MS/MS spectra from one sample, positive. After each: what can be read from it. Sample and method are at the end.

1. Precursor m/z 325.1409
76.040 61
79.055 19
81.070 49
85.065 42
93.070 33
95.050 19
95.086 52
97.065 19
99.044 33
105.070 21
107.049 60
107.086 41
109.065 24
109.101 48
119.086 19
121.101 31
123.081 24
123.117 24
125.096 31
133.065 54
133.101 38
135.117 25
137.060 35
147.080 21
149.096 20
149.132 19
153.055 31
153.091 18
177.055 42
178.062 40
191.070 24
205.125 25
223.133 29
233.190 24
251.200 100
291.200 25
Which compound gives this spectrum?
Fragments with one fitting formula: 133.101 C10H13+, 109.101 C8H13+, 107.086 C8H11+, 107.049 C7H7O+, 95.086 C7H11+, 85.065 C5H9O+, 81.070 C6H9+, 76.040 C2H6NO2+. No formula scored well. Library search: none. Retention 3.7 min.

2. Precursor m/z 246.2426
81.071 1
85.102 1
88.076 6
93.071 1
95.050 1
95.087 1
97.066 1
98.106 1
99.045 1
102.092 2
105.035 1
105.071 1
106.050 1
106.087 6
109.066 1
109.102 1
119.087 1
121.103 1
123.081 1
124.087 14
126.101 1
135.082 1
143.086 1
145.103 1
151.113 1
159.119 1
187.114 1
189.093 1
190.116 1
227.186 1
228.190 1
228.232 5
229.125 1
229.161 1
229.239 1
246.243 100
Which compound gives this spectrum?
Losses from the precursor: H2O to 228.232. Peaks explained: 228.232 C14H30NO+, 97.066 C6H9O+. Ion formula C14H32NO2+; adduct and structure open. Retention 3.7 min.

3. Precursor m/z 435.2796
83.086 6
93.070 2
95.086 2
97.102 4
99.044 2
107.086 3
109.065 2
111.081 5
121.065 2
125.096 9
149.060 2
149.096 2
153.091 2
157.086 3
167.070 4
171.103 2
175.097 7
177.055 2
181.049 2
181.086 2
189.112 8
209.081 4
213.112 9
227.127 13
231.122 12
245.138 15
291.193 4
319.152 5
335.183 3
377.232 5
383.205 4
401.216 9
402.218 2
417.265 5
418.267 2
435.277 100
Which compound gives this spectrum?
Fragments with one fitting formula: 157.086 C8H13O3+, 121.065 C8H9O+, 111.081 C7H11O+, 109.065 C7H9O+, 107.086 C8H11+, 97.102 C7H13+, 93.070 C7H9+, 83.086 C6H11+. No formula scored well. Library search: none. Retention 3.7 min.

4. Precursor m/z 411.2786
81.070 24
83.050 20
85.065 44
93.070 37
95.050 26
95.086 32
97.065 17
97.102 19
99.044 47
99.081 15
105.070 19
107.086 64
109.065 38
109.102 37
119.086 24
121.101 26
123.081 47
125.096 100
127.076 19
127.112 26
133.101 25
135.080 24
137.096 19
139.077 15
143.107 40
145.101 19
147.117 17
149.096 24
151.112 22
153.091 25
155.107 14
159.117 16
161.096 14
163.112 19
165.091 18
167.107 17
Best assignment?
Fragments with one fitting formula: 143.107 C8H15O2+, 109.102 C8H13+, 109.065 C7H9O+, 107.086 C8H11+, 99.044 C5H7O2+, 95.086 C7H11+, 93.070 C7H9+, 85.065 C5H9O+. No formula scored well. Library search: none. Retention 3.7 min.

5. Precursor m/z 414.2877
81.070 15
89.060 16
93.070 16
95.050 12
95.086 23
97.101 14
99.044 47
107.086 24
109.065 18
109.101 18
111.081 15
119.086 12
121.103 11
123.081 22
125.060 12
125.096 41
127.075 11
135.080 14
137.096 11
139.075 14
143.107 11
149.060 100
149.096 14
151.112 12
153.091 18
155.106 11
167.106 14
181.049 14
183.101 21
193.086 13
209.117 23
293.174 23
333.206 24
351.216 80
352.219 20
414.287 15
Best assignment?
Fragments with one fitting formula: 109.101 C8H13+, 109.065 C7H9O+, 107.086 C8H11+, 99.044 C5H7O2+, 95.086 C7H11+, 93.070 C7H9+, 89.060 C4H9O2+, 81.070 C6H9+. Possible markers: 89.060 (polyethylene glycol unit). No formula scored well. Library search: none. Retention 3.7 min.

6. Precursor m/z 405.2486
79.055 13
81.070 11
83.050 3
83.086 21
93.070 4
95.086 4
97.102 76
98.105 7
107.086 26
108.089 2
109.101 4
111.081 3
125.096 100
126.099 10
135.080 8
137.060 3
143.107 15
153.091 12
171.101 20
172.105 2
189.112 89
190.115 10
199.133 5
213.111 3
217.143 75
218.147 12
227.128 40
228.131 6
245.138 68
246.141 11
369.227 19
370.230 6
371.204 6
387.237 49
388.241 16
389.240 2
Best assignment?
Ion formula probably C20H37O8+. Retention 3.8 min.

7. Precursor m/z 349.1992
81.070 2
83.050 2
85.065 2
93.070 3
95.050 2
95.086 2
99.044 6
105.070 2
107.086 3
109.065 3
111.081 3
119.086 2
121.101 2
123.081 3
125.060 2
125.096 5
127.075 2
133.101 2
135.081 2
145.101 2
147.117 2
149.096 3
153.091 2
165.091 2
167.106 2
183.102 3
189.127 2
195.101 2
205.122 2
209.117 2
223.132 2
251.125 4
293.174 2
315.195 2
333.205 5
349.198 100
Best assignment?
Fragments with one fitting formula: 119.086 C9H11+, 111.081 C7H11O+, 109.065 C7H9O+, 107.086 C8H11+, 99.044 C5H7O2+, 95.086 C7H11+, 93.070 C7H9+, 81.070 C6H9+. Candidate ion formulas, none certain: C20H29O5+ (94% of fragment height). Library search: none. Retention 3.7 min.

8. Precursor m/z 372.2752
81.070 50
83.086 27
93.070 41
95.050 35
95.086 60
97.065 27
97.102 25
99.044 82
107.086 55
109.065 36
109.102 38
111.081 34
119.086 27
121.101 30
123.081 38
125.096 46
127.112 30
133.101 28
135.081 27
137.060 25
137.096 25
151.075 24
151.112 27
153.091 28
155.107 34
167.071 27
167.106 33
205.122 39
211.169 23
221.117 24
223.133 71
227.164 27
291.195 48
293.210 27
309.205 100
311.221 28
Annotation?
Ion formula probably C20H38NO5+. A better scan would help confirm this. Retention 3.8 min.

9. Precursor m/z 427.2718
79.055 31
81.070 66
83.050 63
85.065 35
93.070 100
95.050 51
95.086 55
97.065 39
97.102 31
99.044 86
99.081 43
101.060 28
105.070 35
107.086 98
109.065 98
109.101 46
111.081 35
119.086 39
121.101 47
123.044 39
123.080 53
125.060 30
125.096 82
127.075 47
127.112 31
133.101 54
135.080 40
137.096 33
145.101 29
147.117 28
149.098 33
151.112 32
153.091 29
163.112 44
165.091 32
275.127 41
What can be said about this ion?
Fragments with one fitting formula: 133.101 C10H13+, 109.065 C7H9O+, 107.086 C8H11+, 99.044 C5H7O2+, 95.086 C7H11+, 93.070 C7H9+, 83.050 C5H7O+, 81.070 C6H9+. No formula scored well. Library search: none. Retention 3.7 min.

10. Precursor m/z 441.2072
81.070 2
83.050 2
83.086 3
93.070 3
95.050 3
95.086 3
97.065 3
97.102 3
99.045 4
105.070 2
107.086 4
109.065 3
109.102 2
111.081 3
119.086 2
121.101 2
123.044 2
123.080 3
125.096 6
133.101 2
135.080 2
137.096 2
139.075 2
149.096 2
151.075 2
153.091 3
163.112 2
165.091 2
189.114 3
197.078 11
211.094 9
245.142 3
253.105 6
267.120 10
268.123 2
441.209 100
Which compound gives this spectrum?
Ion formula probably C20H34NaO9+. This ion alone may not settle the call. Retention 3.8 min.

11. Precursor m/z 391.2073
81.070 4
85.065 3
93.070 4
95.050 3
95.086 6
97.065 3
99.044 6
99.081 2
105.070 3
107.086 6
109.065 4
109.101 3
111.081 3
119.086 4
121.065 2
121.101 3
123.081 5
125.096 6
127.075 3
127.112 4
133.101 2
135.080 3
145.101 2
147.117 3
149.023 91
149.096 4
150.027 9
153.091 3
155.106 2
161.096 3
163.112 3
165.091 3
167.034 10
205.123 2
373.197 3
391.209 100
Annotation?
Fragments with one fitting formula: 107.086 C8H11+, 99.044 C5H7O2+, 95.086 C7H11+. No formula scored well. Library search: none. Retention 3.7 min.

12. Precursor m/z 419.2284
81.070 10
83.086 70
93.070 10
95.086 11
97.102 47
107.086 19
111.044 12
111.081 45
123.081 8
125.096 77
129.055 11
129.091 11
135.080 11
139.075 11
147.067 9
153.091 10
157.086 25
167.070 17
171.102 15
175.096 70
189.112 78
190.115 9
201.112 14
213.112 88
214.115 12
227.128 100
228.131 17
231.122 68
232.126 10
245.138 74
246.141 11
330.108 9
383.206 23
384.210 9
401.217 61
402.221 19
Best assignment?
Ion formula probably C20H35O9+. This ion alone may not settle the call. Retention 3.8 min.

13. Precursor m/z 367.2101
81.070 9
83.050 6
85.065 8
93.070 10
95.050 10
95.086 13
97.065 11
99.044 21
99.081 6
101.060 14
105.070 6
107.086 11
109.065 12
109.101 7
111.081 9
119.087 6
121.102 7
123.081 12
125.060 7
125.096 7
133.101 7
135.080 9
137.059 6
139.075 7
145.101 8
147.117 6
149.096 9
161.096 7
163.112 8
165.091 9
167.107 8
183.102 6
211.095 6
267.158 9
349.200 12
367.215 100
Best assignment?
Losses from the precursor: H2O to 349.200. Fragments with one fitting formula: 109.065 C7H9O+, 107.086 C8H11+, 101.060 C5H9O2+, 99.044 C5H7O2+, 97.065 C6H9O+, 95.086 C7H11+, 95.050 C6H7O+, 93.070 C7H9+. Candidate ion formulas, none certain: C20H31O6+ (95% of fragment height). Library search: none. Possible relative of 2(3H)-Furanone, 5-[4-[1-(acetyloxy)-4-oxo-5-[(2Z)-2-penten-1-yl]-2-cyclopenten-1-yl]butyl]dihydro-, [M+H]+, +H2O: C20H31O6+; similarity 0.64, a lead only. Retention 3.7 min.

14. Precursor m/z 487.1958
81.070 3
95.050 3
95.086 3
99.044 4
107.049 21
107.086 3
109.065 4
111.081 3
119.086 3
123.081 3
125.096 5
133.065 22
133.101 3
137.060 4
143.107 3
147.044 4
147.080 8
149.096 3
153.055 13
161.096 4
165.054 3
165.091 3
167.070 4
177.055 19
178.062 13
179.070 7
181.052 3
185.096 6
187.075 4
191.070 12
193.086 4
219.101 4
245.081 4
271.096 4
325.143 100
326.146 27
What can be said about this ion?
Losses from the precursor: C6H10O5 to 325.143. Ion formula probably C26H31O9+. A better scan would help confirm this. Retention 3.7 min.

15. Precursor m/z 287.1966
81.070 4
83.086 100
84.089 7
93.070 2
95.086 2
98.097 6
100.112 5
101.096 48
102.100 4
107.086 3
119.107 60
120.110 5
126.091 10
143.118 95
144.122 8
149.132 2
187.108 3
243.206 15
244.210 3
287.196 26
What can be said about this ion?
Losses from the precursor: CO2 to 243.206. C14H27N2O4+; most likely C14H26N2O4 as [M+H]+. No structure assigned. Retention 3.7 min.

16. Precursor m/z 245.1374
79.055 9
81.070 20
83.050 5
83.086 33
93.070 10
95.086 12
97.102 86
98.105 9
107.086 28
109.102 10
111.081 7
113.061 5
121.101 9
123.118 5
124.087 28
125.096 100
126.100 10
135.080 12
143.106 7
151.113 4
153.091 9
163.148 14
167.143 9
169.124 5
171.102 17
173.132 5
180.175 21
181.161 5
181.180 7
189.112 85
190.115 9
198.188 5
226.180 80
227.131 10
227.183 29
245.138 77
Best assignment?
Fragment formulas: 189.112 C9H17O4+, 97.102 C7H13+. Ion formula probably C12H21O5+. Retention 3.8 min.

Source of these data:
Listed for the study as a whole: Homo sapiens, environmental samples
Instrument: Orbitrap (Q-Exactive)
Preparation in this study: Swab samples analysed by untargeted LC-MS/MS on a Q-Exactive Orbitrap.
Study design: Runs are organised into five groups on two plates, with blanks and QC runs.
Material: swab
Repository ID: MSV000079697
